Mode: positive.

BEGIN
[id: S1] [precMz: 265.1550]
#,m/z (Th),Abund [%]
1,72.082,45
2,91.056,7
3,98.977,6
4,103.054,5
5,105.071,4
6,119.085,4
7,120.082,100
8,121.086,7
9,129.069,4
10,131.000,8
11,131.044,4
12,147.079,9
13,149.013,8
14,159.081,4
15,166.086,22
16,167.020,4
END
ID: [M+H]+ of C14H20N2O3; best candidate, uncertain: Feruloylputrescine, COc1cc(C=CC(=O)NCCCCN)ccc1O. This scan alone may not settle the call. Estimated probability 0.59. It comes off at 2.2 min.
Ranked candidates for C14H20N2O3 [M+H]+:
  Feruloylputrescine, COc1cc(C=CC(=O)NCCCCN)ccc1O 0.59
  something else 0.41
Annotated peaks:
  103.054: C8H7+
  105.071: C8H9+
  119.085: C9H11+
  120.082: C8H10N+
  159.081: C11H11O+

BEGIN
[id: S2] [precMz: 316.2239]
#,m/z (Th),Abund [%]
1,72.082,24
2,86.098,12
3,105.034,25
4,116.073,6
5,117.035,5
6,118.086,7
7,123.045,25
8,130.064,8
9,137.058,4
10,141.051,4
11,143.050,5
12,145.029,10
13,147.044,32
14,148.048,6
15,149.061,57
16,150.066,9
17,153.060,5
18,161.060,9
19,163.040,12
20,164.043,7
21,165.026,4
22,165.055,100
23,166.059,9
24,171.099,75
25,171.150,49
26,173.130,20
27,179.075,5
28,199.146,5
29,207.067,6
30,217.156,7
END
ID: Best ion formula, uncertain: C15H30N3O4+. The call may need more than this one scan. Estimated probability 0.77. It comes off at 2.2 min.
Annotated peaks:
  86.098: C5H12N+
  105.034: C7H5O+
  118.086: C5H12NO2+
  123.045: C7H7O2+
  143.050: C10H7O+
  145.029: C9H5O2+
  147.044: C9H7O2+
  161.060: C10H9O2+
  163.040: C9H7O3+
  165.055: C9H9O3+
  171.150: C9H19N2O+
  199.146: C10H19N2O2+
  217.156: C10H21N2O3+ loss of C5H9NO

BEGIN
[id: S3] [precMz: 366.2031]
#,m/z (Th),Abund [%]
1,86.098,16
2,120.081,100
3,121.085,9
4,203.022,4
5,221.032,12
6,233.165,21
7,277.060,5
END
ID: C18H28N3O5+; most likely C18H27N3O5 as [M+H]+. No structure assigned. Likely class: Polypeptides. Estimated probability 0.99. It comes off at 2.3 min.
Ranked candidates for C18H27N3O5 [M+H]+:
  Phe-Leu-Ser, CC(C)CC(NC(=O)C(N)Cc1ccccc1)C(=O)NC(CO)C(=O)O 0.07
  Phe-Ile-Ser, CCC(C)C(NC(=O)C(N)Cc1ccccc1)C(=O)NC(CO)C(=O)O 0.05
  something else 0.88
Annotated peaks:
  86.098: C5H12N+
  120.081: C8H10N+
  221.032: C10H7NO5+•
  233.165: C14H21N2O+

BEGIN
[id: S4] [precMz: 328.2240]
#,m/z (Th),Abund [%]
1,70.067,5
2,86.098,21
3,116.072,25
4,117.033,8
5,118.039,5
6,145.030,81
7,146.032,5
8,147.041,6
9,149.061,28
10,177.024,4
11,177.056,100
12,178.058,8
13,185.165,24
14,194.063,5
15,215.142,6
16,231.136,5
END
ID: Best ion formula, uncertain: C16H30N3O4+. The call may need more than this one scan. Estimated probability 0.68. It comes off at 2.3 min.
Annotated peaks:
  86.098: C5H12N+
  116.072: C5H10NO2+
  145.030: C9H5O2+
  147.041: C4H7N2O4+
  149.061: C9H9O2+
  177.056: C10H9O3+
  231.136: C10H19N2O4+ loss of C6H11N

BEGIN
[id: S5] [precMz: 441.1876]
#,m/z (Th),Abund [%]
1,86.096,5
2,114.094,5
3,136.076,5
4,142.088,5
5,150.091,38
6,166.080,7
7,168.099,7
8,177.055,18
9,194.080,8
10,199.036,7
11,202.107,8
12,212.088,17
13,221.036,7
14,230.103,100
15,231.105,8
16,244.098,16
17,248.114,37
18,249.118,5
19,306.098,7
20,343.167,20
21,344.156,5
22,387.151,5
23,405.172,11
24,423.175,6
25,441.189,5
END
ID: C20H29N2O9+; most likely C20H28N2O9 as [M+H]+. No structure assigned. Likely class: Carboxylic acids and derivatives. Estimated probability 0.87. It comes off at 2.3 min.
Annotated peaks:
  86.096: C5H12N+
  136.076: C8H10NO+
  150.091: C9H12NO+
  177.055: C10H9O3+
  199.036: C7H7N2O5+
  202.107: C9H16NO4+
  230.103: C10H16NO5+
  244.098: C14H14NO3+
  248.114: C10H18NO6+
  306.098: C15H16NO6+
  343.167: C19H23N2O4+ loss of CH6O5
  441.189: C20H29N2O9+ precursor

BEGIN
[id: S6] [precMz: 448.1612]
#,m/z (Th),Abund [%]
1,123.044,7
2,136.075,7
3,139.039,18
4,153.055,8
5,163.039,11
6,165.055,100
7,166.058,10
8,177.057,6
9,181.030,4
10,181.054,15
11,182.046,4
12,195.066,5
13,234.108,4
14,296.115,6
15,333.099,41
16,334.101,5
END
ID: Small ions: 153.055 C8H9O3+, 123.044 C7H7O2+. No confident formula. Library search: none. It comes off at 2.5 min.

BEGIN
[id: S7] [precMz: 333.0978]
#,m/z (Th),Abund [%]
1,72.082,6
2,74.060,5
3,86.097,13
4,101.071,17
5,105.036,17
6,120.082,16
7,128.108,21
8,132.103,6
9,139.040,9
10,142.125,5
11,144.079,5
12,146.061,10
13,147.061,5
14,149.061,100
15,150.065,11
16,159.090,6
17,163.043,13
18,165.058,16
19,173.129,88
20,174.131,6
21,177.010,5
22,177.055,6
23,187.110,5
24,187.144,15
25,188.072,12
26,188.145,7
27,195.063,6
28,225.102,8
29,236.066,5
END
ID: Small ions: 173.129 C8H17N2O2+, 101.071 C4H9N2O+, 86.097 C5H12N+, 74.060 C3H8NO+, 72.082 C4H10N+. No confident formula. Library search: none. It comes off at 2.6 min.

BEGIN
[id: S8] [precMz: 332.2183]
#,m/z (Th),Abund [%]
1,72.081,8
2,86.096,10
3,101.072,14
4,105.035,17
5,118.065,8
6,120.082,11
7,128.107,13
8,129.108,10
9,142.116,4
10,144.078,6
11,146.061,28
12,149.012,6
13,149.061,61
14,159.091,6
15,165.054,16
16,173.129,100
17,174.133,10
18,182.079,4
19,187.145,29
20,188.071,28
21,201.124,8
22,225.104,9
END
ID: Small ions: 120.082 C8H10N+, 101.072 C4H9N2O+, 86.096 C5H12N+, 72.081 C4H10N+. Tentative formulas, best first: C15H30N3O5+ 0.10. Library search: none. It comes off at 2.7 min.

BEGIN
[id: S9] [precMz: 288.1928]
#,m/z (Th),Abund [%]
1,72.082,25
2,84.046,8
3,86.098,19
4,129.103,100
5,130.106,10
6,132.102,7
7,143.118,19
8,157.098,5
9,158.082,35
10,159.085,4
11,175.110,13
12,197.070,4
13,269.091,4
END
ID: Best ion formula, uncertain: C13H26N3O4+. The call may need more than this one scan. Estimated probability 0.59. It comes off at 2.7 min.
Annotated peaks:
  72.082: C4H10N+
  84.046: C4H6NO+
  129.103: C6H13N2O+
  132.102: C6H14NO2+
  143.118: C7H15N2O+
  157.098: C7H13N2O2+
  158.082: C7H12NO3+

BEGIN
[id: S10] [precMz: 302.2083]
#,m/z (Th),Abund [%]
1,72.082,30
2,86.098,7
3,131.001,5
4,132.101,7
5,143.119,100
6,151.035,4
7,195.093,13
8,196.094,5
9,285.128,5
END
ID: Best ion formula, uncertain: C14H28N3O4+. The call may need more than this one scan. Estimated probability 0.82. It comes off at 2.7 min.
Annotated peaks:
  72.082: C4H10N+
  143.119: C7H15N2O+

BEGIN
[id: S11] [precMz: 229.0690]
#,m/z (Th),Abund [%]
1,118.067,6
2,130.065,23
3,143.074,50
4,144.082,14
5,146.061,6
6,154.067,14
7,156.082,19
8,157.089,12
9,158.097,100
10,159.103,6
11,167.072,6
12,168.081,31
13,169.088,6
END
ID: No confident formula. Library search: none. It comes off at 2.8 min.

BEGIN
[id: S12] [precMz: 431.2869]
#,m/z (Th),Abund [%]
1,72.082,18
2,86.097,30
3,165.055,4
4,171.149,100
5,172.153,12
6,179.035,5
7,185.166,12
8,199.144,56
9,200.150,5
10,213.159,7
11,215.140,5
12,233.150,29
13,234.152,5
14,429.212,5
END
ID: C20H39N4O6+; most likely C20H38N4O6 as [M+H]+. No structure assigned. Estimated probability 0.98. It comes off at 2.9 min.
Ranked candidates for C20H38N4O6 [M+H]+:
  CC(C)CC(NC(=O)C(NC(=O)C(N)C(C)C)C(C)C)C(=O)NC(C(=O)O)C(C)O (in silico) 0.08
  CCC(C)C(NC(=O)C(NC(=O)C(N)C(C)C)C(C)C)C(=O)NC(C(=O)O)C(C)O (in silico) 0.05
  something else 0.87
Annotated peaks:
  86.097: C5H12N+
  165.055: C9H9O3+
  171.149: C9H19N2O+
  185.166: C10H21N2O+
  199.144: C10H19N2O2+
  215.140: C10H19N2O3+
  233.150: C10H21N2O4+

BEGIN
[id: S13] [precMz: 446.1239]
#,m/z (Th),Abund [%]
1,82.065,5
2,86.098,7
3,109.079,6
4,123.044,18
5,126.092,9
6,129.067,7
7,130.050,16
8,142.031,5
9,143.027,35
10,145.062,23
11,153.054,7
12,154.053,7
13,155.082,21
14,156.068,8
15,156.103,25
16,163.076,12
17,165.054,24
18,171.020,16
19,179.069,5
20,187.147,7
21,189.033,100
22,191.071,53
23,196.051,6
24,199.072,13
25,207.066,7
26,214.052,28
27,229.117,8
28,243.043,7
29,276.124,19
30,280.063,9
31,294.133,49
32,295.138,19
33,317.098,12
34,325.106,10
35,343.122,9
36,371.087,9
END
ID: Small ions: 156.103 C8H14NO2+, 155.082 C7H11N2O2+, 130.050 C5H8NO3+, 126.092 C7H12NO+, 82.065 C5H8N+. No confident formula. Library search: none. It comes off at 2.9 min.

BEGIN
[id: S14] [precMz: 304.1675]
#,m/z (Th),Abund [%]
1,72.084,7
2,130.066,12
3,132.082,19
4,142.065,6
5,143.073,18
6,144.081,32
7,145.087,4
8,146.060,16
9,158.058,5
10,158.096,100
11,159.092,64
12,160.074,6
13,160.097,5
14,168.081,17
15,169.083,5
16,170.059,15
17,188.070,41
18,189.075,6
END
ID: Tentatively tryptophylvaline, CC(C)C(NC(=O)C(N)Cc1c[nH]c2ccccc12)C(=O)O or a related isomer (C16H21N3O3, [M+H]+). Likely class: Carboxylic acids and derivatives. This scan alone may not settle the call. Estimated probability 0.67. It comes off at 3.0 min.
Ranked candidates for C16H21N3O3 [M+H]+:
  tryptophylvaline, CC(C)C(NC(=O)C(N)Cc1c[nH]c2ccccc12)C(=O)O 0.67
  something else 0.33
Annotated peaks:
  130.066: C9H8N+
  132.082: C9H10N+
  142.065: C10H8N+
  143.073: C10H9N+•
  144.081: C10H10N+
  146.060: C9H8NO+
  158.096: C11H12N+
  159.092: C10H11N2+
  168.081: C12H10N+

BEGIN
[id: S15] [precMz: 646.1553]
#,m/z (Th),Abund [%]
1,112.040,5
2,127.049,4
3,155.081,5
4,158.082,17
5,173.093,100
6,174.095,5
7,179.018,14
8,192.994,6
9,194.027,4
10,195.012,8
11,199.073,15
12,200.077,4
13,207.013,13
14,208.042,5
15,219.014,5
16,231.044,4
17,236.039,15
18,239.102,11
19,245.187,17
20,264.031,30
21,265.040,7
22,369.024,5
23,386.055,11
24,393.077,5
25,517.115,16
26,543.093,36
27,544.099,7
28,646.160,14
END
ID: Small ions: 173.093 C7H13N2O3+, 158.082 C7H12NO3+. No confident formula. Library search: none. It comes off at 3.0 min.

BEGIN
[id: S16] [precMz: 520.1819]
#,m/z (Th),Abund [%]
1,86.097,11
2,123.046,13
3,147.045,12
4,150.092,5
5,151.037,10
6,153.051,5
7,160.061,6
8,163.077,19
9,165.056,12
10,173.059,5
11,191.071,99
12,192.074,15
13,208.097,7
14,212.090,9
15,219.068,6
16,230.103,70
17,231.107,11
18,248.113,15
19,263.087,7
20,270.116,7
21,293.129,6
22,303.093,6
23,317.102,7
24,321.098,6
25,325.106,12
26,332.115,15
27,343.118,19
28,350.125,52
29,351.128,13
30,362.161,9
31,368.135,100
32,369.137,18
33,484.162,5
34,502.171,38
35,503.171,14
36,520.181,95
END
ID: C25H30NO11+; most likely C25H29NO11 as [M+H]+. No structure assigned. Estimated probability 0.88. It comes off at 3.0 min.
Annotated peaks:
  86.097: C5H12N+
  147.045: C9H7O2+
  150.092: C9H12NO+
  160.061: C6H10NO4+
  163.077: C10H11O2+
  165.056: C9H9O3+
  191.071: C11H11O3+
  208.097: C11H14NO3+
  230.103: C10H16NO5+
  248.113: C10H18NO6+
  263.087: C21H11+
  303.093: C9H19O11+
  317.102: C17H17O6+
  321.098: C16H17O7+
  332.115: C17H18NO6+
  343.118: C19H19O6+
  350.125: C17H20NO7+
  362.161: C19H24NO6+
  368.135: C17H22NO8+
  484.162: C25H26NO9+ loss of 2 H2O
  502.171: C25H28NO10+ loss of H2O
  520.181: C25H30NO11+ precursor

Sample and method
Source given for the study: food metagenome
Mass spectrometer: maXis
Preparation in this study: Standard global foodomics ethanol extraction; C18 reversed-phase UHPLC; Bruker maXis Impact QTOF, positive polarity LC-MS/MS.
Beverage category: white wine
Extract: ethanol extraction
Method: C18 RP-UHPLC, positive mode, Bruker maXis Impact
Material: Lorimar 2015 Vineyard Blend (42% Grenache Blanc, 33% Viognier,25% Roussanne)-13.7% ABV
Dataset: GFOP beverage
